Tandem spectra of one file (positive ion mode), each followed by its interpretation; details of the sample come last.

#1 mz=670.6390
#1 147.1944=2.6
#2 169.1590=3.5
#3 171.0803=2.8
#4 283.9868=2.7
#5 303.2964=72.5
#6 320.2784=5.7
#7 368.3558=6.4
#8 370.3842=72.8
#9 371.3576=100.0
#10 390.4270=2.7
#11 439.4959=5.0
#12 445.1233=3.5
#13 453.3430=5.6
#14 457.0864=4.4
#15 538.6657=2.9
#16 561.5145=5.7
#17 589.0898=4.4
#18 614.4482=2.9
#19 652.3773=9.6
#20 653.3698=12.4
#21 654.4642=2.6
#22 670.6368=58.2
Best ion formula, uncertain: C45H82NO2+. The selected precursor is its M+2 isotope peak. Elutes at 29.1 min.

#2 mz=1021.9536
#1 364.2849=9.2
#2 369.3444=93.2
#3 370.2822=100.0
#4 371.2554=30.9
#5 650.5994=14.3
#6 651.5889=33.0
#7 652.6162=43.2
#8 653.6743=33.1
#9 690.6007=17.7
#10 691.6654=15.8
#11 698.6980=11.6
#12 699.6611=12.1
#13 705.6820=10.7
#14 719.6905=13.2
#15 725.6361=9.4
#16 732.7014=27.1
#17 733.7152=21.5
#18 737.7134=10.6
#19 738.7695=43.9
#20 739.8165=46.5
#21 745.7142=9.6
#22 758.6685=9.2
Best ion formula, uncertain: C72H123O2+. The selected precursor is its M+2 isotope peak. Elutes at 29.2 min.

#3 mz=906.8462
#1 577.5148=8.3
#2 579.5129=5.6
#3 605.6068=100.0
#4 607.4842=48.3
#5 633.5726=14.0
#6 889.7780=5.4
Best ion formula, uncertain: C57H112NO6+. Elutes at 29.2 min.

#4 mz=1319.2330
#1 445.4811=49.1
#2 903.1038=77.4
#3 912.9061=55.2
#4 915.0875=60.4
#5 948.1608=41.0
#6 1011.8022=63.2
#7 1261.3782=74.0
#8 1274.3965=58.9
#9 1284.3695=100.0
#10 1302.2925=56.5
Best ion formula, uncertain: C90H160NO4+. Another ion of the same compound would help confirm this. Some main peaks are unassigned, so the spectrum may be mixed. Elutes at 29.2 min.

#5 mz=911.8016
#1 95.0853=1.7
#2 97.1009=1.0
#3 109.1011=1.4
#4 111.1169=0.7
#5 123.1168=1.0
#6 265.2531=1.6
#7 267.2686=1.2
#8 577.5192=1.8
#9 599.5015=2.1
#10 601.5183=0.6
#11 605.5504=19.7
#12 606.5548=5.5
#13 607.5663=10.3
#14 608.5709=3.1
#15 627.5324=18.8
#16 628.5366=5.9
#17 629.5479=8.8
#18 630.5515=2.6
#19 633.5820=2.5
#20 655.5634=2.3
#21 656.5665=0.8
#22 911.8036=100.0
Ion C57H108NaO6+, likely [M+Na]+ of C57H108O6; structure open. Elutes at 29.3 min.
Peak assignments: 95.0853 = C7H11+; 97.1009 = C7H13+; 109.1011 = C8H13+; 123.1168 = C9H15+; 265.2531 = C18H33O+; 267.2686 = C18H35O+; 577.5192 = C37H69O4+; 599.5015 = C37H68NaO4+; 605.5504 = C39H73O4+; 607.5663 = C39H75O4+; 627.5324 = C39H72NaO4+; 633.5820 = C41H77O4+; 655.5634 = C41H76NaO4+; 911.8036 = C57H108NaO6+ precursor

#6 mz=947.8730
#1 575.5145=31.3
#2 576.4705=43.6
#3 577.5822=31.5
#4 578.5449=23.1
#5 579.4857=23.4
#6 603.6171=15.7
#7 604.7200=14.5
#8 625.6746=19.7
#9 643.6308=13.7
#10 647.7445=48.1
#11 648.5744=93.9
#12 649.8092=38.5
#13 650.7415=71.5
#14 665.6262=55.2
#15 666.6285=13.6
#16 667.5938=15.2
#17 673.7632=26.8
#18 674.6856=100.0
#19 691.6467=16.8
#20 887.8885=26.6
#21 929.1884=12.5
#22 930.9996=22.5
Best ion formula, uncertain: C59H115N2O6+. A better scan would help confirm this. Elutes at 29.3 min.

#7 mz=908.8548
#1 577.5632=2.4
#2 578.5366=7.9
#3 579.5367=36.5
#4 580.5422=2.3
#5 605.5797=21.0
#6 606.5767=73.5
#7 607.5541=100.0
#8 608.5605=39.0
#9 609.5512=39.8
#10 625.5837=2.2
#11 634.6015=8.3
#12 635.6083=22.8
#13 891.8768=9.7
The ion is C57H112NO6+. The selected precursor is its M+2 isotope peak. Elutes at 29.3 min.

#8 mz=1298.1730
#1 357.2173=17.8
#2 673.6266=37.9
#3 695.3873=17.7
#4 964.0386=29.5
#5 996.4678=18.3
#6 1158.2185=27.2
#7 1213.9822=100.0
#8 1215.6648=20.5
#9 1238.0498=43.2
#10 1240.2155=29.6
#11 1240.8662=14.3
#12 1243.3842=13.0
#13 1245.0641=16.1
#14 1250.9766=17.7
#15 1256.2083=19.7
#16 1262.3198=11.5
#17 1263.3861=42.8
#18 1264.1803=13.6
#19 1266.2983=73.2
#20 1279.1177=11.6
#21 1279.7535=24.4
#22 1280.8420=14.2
Best ion formula, uncertain: C90H153O4+. Another ion of the same compound would help confirm this. Elutes at 29.3 min.

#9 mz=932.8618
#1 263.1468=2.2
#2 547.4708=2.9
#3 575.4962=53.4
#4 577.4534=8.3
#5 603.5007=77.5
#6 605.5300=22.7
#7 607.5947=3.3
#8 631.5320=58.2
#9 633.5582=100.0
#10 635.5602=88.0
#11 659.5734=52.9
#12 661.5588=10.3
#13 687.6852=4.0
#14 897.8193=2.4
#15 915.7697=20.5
The ion is C59H114NO6+. Some main peaks are unassigned, so the spectrum may be mixed. Elutes at 29.3 min.

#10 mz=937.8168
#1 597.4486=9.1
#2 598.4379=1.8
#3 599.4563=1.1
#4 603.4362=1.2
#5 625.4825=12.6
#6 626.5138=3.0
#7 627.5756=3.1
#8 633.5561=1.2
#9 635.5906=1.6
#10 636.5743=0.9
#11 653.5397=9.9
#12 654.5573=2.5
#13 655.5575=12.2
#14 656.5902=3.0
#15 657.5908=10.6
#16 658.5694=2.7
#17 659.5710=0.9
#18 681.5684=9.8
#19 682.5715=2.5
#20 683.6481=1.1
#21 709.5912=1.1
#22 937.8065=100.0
Best ion formula, uncertain: C59H110NaO6+. A better scan would help confirm this. Elutes at 29.4 min.

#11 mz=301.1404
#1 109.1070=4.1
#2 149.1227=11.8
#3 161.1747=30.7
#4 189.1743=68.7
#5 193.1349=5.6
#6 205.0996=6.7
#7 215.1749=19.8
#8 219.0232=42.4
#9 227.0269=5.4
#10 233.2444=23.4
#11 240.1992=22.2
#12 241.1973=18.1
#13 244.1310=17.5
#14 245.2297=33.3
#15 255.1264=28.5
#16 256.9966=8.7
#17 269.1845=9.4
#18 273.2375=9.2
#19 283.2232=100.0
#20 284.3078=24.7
Best ion formula, uncertain: C16H22NaO4+. A better scan would help confirm this. Some main peaks are unassigned, so the spectrum may be mixed. Elutes at 29.4 min.

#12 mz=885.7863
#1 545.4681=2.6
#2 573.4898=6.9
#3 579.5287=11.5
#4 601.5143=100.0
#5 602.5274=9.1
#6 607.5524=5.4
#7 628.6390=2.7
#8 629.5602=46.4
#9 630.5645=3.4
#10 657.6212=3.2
Best ion formula, uncertain: C55H106NaO6+. Elutes at 29.4 min.
Peak assignments: 601.5143 = C37H70NaO4+

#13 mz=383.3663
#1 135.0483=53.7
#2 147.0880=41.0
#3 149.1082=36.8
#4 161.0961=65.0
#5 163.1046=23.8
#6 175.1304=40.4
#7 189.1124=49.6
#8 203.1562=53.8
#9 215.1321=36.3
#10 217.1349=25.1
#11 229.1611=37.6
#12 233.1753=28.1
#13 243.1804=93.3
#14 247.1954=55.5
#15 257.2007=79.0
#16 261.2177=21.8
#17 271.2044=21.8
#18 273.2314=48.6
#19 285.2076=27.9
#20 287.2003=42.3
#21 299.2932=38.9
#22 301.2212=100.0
The ion is C28H47+. A better scan would help confirm this. Some main peaks are unassigned, so the spectrum may be mixed. Elutes at 29.4 min.

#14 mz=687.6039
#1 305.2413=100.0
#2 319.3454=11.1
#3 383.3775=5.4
Best ion formula, uncertain: C46H80NaO2+. A better scan would help confirm this. Some main peaks are unassigned, so the spectrum may be mixed. Elutes at 29.4 min.

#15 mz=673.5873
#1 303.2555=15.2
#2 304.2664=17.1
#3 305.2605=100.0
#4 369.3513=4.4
The ion is C45H78NaO2+. A better scan would help confirm this. Some main peaks are unassigned, so the spectrum may be mixed. Elutes at 29.5 min.

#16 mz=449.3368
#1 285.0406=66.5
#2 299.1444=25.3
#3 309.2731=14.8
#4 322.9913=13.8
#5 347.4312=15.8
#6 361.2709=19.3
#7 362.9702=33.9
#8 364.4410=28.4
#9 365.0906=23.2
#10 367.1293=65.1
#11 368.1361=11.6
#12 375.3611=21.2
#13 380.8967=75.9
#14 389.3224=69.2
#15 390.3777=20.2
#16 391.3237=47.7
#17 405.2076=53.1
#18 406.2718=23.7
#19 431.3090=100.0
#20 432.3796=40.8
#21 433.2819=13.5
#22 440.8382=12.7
Best ion formula, uncertain: C26H45N2O4+. A better scan would help confirm this. Some main peaks are unassigned, so the spectrum may be mixed. Elutes at 29.6 min.

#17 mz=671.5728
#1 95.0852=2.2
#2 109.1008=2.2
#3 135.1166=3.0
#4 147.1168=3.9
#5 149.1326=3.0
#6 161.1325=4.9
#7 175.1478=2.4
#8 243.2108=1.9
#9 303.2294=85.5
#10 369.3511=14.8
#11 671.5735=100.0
A weak lead: CE 18:2, C45H76O2, [M+Na]+. Elutes at 29.6 min.
Peak assignments: 147.1168 = C11H15+; 161.1325 = C12H17+; 303.2294 = C18H32NaO2+; 369.3511 = C27H45+; 671.5735 = C45H76NaO2+ precursor

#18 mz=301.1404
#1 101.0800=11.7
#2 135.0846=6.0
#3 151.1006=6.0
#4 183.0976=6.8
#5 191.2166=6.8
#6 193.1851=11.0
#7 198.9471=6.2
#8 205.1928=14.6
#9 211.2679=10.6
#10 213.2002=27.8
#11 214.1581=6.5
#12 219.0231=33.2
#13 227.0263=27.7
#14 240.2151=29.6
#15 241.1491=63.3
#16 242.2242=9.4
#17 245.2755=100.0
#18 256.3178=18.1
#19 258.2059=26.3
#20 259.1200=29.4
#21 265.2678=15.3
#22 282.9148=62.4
Best ion formula, uncertain: C16H22NaO4+. A better scan would help confirm this. Some main peaks are unassigned, so the spectrum may be mixed. Elutes at 29.9 min.

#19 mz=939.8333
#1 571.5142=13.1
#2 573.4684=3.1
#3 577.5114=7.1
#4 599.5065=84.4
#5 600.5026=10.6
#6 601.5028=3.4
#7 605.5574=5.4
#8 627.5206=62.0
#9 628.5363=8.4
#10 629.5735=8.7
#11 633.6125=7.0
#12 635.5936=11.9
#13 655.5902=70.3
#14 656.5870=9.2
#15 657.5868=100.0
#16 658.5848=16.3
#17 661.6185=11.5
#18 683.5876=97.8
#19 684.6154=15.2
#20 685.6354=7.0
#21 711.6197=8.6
The ion is C59H112NaO6+. A better scan would help confirm this. Elutes at 30.0 min.

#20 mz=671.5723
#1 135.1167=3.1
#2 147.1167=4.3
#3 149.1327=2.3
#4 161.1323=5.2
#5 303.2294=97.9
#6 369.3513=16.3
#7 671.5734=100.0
A weak lead: CE 18:2, C45H76O2, [M+Na]+. Elutes at 30.1 min.
Peak assignments: 147.1167 = C11H15+; 161.1323 = C12H17+; 303.2294 = C18H32NaO2+; 369.3513 = C27H45+; 671.5734 = C45H76NaO2+ precursor

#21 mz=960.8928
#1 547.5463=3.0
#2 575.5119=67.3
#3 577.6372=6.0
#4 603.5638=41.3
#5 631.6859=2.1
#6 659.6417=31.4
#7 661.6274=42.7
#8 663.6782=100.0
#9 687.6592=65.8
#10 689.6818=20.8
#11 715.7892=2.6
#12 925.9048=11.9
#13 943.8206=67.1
Best ion formula, uncertain: C61H118NO6+. Elutes at 30.2 min.

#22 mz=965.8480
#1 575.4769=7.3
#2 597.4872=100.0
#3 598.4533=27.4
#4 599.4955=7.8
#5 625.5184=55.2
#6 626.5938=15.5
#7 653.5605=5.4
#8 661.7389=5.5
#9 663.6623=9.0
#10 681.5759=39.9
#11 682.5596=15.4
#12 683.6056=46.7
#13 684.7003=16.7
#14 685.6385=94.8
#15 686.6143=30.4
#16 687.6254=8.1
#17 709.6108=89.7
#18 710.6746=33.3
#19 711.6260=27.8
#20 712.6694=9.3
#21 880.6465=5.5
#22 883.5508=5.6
The ion is C61H114NaO6+. A better scan would help confirm this. Elutes at 30.2 min.

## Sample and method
Species: Homo sapiens
Mass spectrometer: LTQ Velos ETD
Sample: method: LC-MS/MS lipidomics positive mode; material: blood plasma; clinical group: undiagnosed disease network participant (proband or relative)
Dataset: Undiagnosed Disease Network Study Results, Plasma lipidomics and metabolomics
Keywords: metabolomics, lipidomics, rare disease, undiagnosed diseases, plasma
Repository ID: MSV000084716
